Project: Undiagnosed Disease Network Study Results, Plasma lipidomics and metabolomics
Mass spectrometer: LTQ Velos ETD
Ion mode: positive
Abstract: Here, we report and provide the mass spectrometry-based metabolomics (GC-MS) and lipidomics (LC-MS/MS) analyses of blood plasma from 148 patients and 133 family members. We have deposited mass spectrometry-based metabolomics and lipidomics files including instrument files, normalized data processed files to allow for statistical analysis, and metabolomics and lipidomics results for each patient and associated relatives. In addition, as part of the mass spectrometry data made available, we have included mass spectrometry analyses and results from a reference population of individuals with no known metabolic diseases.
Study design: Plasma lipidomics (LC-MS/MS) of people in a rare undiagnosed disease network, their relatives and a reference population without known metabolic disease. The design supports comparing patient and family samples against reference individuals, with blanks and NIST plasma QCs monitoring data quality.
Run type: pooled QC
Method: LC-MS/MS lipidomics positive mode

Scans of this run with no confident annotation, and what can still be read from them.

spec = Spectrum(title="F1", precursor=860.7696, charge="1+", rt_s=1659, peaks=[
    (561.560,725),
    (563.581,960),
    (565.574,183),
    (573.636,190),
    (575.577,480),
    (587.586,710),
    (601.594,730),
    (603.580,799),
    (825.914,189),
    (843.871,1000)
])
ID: Best ion formula, uncertain: C54H102NO6+.

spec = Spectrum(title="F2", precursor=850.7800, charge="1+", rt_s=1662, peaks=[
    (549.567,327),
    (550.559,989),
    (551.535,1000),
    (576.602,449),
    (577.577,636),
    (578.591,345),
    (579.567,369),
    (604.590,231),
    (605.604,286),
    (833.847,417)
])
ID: Best ion formula, uncertain: C53H102NO6+. What was isolated is the M+2 isotope of that ion.

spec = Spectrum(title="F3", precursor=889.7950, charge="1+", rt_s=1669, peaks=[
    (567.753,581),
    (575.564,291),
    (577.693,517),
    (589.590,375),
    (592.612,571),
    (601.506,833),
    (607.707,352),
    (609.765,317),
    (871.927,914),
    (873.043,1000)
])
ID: The ion is C55H105N2O6+. Another ion of the same compound would help confirm this.

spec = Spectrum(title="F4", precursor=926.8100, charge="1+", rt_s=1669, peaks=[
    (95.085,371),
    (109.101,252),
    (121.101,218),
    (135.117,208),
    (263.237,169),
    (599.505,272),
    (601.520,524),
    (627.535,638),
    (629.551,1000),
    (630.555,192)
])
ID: Best ion formula, uncertain: C59H108NO6+.
Peak assignments: m/z 95.085 C7H11+; m/z 109.101 C8H13+; m/z 121.101 C9H13+; m/z 135.117 C10H15+; m/z 263.237 C18H31O+; m/z 599.505 C39H67O4+; m/z 601.520 C39H69O4+; m/z 627.535 C41H71O4+; m/z 629.551 C41H73O4+

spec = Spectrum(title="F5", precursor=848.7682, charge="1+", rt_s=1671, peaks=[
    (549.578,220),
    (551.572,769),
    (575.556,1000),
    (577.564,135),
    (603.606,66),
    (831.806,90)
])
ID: The ion is C53H102NO6+. A better scan would help confirm this.

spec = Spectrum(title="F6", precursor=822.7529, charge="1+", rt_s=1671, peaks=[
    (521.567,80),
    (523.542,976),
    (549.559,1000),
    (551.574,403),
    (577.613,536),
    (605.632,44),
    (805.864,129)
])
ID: Best ion formula, uncertain: C51H100NO6+. A better scan would help confirm this.
Peak assignments: m/z 521.567 C36H73O+; m/z 523.542 C35H71O2+; m/z 549.559 C37H73O2+; m/z 551.574 C37H75O2+

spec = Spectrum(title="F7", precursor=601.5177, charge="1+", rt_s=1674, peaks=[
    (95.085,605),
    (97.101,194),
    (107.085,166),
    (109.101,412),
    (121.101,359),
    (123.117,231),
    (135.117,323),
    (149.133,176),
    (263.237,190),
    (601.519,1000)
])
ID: Likely formula C39H70O5 ([M+H-H2O]+, ion C39H69O4+).
Peak assignments: m/z 95.085 C7H11+; m/z 97.101 C7H13+; m/z 107.085 C8H11+; m/z 109.101 C8H13+; m/z 121.101 C9H13+; m/z 123.117 C9H15+; m/z 135.117 C10H15+; m/z 149.133 C11H17+; m/z 263.237 C18H31O+; m/z 601.519 C39H69O4+ precursor

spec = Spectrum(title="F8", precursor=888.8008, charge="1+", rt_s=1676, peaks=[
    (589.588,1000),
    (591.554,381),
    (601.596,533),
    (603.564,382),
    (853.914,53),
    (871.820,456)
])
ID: The ion is C56H106NO6+. A better scan would help confirm this.

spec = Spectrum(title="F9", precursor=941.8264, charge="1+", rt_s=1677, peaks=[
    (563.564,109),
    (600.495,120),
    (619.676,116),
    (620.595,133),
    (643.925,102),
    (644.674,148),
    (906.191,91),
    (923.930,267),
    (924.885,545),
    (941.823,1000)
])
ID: Best ion formula, uncertain: C59H109N2O6+. Another ion of the same compound would help confirm this.

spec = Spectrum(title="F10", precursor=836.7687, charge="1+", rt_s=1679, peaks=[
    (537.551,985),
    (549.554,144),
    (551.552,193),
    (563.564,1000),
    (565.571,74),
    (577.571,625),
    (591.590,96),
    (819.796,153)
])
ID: Best ion formula, uncertain: C52H102NO6+. A better scan would help confirm this.

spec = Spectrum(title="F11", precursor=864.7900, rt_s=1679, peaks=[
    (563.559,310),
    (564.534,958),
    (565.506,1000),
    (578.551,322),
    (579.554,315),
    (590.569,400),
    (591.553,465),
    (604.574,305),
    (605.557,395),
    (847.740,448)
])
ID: The ion is C54H104NO6+. What was isolated is the M+2 isotope of that ion.

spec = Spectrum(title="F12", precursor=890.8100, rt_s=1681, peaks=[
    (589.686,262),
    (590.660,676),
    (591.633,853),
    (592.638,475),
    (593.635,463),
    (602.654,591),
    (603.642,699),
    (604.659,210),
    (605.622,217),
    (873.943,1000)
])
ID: Best ion formula, uncertain: C56H106NO6+. What was isolated is the M+2 isotope of that ion.

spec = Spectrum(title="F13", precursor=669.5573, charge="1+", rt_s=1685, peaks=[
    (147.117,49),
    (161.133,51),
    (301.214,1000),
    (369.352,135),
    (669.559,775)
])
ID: Tentatively the lipid CE 18:3 (C45H74O2, [M+Na]+).
Peak assignments: m/z 147.117 C11H15+; m/z 161.133 C12H17+; m/z 301.214 C18H30NaO2+; m/z 369.352 C27H45+; m/z 669.559 C45H74NaO2+ precursor

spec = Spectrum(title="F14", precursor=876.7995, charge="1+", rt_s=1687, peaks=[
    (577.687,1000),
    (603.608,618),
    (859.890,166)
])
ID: The ion is C55H106NO6+. A better scan would help confirm this.

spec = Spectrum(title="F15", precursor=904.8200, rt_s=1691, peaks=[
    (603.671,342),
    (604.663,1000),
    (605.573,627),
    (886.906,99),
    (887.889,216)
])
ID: Best ion formula, uncertain: C57H108NO6+. What was isolated is the M+2 isotope of that ion.

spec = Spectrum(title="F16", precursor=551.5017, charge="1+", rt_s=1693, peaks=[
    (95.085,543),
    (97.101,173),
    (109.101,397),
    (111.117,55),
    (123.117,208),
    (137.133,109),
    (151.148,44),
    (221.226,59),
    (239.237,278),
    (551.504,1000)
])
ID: The ion is C35H67O4+.
Peak assignments: m/z 95.085 C7H11+; m/z 97.101 C7H13+; m/z 109.101 C8H13+; m/z 111.117 C8H15+; m/z 123.117 C9H15+; m/z 137.133 C10H17+; m/z 151.148 C11H19+; m/z 221.226 C16H29+; m/z 239.237 C16H31O+; m/z 551.504 C35H67O4+ precursor

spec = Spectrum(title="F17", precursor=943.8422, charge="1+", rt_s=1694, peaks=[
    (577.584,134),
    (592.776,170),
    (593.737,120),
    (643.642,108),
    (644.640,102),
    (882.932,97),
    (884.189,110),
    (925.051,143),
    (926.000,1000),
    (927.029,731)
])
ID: Best ion formula, uncertain: C59H111N2O6+. Another ion of the same compound would help confirm this.

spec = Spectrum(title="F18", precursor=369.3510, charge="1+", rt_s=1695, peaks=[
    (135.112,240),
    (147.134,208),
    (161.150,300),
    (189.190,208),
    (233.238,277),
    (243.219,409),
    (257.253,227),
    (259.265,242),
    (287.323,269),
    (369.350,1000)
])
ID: The ion is C27H45+. A better scan would help confirm this. Some main peaks are unassigned, so the spectrum may be mixed.

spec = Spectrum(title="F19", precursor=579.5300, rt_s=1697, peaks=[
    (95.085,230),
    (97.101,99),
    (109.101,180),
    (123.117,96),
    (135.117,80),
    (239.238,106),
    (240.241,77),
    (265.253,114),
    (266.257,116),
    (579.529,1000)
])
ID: Small ions: 135.117 C10H15+, 123.117 C9H15+, 109.101 C8H13+, 97.101 C7H13+, 95.085 C7H11+. No formula scored well. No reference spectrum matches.

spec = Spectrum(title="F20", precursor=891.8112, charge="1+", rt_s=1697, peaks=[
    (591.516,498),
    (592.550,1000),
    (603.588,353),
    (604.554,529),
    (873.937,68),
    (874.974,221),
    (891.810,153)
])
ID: Best ion formula, uncertain: C55H107N2O6+. Another ion of the same compound would help confirm this.

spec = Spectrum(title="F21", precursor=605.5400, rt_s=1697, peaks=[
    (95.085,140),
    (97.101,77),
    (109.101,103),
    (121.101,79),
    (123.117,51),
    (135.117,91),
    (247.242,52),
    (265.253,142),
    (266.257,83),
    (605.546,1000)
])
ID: Small ions: 135.117 C10H15+, 123.117 C9H15+, 121.101 C9H13+, 109.101 C8H13+, 97.101 C7H13+, 95.085 C7H11+. Formula candidates: C41H69N2O+, score 0.19. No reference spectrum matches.

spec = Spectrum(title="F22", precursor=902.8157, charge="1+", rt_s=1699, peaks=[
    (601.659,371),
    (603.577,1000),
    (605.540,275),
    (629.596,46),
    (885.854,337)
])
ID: Best ion formula, uncertain: C57H108NO6+. A better scan would help confirm this.

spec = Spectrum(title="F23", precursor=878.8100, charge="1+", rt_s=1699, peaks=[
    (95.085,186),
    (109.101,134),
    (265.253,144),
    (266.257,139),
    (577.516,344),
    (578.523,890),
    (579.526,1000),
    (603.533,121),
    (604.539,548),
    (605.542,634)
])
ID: Best ion formula, uncertain: C55H106NO6+. What was isolated is the M+2 isotope of that ion.

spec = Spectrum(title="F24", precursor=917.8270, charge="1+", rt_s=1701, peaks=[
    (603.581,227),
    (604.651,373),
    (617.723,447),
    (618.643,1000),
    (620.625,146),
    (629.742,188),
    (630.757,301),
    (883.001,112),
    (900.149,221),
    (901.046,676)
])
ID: Best ion formula, uncertain: C57H109N2O6+. Another ion of the same compound would help confirm this.

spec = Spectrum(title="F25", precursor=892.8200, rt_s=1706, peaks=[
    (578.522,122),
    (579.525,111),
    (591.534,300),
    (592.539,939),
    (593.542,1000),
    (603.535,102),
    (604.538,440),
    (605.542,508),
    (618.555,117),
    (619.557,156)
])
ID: Best ion formula, uncertain: C56H108NO6+. What was isolated is the M+2 isotope of that ion.

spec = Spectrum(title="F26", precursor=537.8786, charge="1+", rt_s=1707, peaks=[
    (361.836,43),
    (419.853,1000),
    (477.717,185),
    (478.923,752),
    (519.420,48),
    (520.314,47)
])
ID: Reads as inorganic or metal-containing ion. A better scan would help confirm this.

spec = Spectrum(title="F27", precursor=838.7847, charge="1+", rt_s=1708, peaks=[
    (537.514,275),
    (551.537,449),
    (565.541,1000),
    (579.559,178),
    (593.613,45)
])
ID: Best ion formula, uncertain: C52H104NO6+.
Peak assignments: m/z 551.537 C36H71O3+

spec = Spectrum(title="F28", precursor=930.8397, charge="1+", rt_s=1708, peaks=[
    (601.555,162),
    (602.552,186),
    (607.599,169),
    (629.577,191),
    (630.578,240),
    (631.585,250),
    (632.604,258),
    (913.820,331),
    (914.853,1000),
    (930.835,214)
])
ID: The ion is C59H110NO6+. What was isolated is the M+2 isotope of that ion.

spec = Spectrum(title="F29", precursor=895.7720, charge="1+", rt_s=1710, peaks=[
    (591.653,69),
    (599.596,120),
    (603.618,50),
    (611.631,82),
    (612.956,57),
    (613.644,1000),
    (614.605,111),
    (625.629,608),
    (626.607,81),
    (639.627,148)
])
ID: The ion is C56H104NaO6+. A better scan would help confirm this.

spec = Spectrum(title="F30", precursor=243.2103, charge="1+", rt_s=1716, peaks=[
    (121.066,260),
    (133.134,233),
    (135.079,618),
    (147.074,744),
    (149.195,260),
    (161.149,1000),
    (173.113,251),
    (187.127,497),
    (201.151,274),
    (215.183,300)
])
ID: The ion is C18H27+. A better scan would help confirm this. Some main peaks are unassigned, so the spectrum may be mixed.
